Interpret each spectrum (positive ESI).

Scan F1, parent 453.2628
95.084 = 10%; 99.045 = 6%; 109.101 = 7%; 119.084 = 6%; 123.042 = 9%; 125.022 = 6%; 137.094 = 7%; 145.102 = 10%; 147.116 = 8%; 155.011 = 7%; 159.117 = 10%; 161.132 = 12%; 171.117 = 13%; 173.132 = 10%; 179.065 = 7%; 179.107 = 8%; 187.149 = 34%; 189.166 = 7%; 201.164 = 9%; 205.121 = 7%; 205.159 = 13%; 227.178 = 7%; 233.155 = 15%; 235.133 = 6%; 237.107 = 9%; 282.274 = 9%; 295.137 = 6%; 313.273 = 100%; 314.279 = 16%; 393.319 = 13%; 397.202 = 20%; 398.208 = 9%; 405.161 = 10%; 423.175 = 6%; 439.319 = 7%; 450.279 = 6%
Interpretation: Fragments with one fitting formula: 173.132 C13H17+, 171.117 C13H15+, 161.132 C12H17+, 159.117 C12H15+, 147.116 C11H15+, 109.101 C8H13+. Formula: undetermined. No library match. RT 6.3 min.

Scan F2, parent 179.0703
77.040 = 8%; 79.054 = 10% C6H7+ loss of C4H4O3; 91.055 = 26% C7H7+ loss of C3H4O3; 93.071 = 8%; 94.042 = 20%; 95.050 = 9%; 98.974 = 5%; 102.049 = 6%; 103.053 = 54% C8H7+ loss of C2H4O3; 104.062 = 6%; 105.070 = 91% C8H9+ loss of C2H2O3; 106.073 = 18%; 107.049 = 24% C7H7O+ loss of C3H4O2; 109.067 = 23%; 115.053 = 13%; 116.059 = 6%; 117.071 = 5%; 119.049 = 5% C8H7O+ loss of C2H4O2; 121.065 = 18% C8H9O+ loss of C2H2O2; 123.077 = 5%; 131.050 = 21%; 132.058 = 12%; 133.064 = 48% C9H9O+ loss of CH2O2; 149.060 = 100% C9H9O2+ loss of CH2O; 150.064 = 12%; 158.972 = 10%
Interpretation: Composition C10H11O3+; not identified further. A better scan would help confirm this. RT 2.5 min.

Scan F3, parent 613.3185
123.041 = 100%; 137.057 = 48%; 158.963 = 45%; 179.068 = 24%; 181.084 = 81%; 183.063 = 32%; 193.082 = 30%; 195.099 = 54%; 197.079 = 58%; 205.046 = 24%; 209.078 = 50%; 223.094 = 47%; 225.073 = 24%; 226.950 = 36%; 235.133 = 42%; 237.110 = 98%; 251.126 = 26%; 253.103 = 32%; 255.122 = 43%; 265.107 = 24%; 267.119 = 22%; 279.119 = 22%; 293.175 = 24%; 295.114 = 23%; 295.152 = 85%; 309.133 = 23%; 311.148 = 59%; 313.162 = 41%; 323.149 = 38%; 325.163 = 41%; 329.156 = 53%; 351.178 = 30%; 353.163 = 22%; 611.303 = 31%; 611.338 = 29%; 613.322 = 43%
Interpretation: Formula: undetermined. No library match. RT 11.4 min.

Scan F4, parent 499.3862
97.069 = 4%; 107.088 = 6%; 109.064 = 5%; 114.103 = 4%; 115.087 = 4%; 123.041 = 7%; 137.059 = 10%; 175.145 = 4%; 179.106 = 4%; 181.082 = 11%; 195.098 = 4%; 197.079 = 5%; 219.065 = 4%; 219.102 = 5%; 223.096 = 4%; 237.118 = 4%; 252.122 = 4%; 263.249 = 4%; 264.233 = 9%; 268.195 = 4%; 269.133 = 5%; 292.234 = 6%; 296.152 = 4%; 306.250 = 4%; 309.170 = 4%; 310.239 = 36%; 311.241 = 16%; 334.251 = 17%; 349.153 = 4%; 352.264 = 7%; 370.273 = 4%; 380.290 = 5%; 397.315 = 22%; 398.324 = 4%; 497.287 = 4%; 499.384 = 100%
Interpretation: Fragments with one fitting formula: 115.087 C5H11N2O+, 114.103 C5H12N3+, 109.064 C7H9O+. Formula: undetermined. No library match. RT 5.0 min.

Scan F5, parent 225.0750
92.901 = 4%; 103.055 = 8%; 105.071 = 10% C8H9+ loss of C3H4O5; 109.064 = 19%; 121.064 = 7% C8H9O+ loss of C3H4O4; 121.100 = 5%; 133.064 = 44% C9H9O+ loss of C2H4O4; 134.070 = 7%; 137.058 = 8%; 149.060 = 100% C9H9O2+ loss of C2H4O3; 150.064 = 9%; 161.061 = 23% C10H9O2+ loss of CH2O2 + H2O; 179.072 = 12%; 197.049 = 5%; 198.067 = 4%
Interpretation: Ion formula probably C11H13O5+. Another ion of the same compound would help confirm this. RT 2.6 min.

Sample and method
Organism or sample type: Ceratotherium simum simum
Mass spectrometer: maXis
Study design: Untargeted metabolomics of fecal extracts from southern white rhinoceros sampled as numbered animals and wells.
Sample: method: C18 RP-UHPLC, positive mode, Bruker maXis Impact; material: feces; extract: methanol
Data set: SD Zoo - TheWilds - Maxis
Accession: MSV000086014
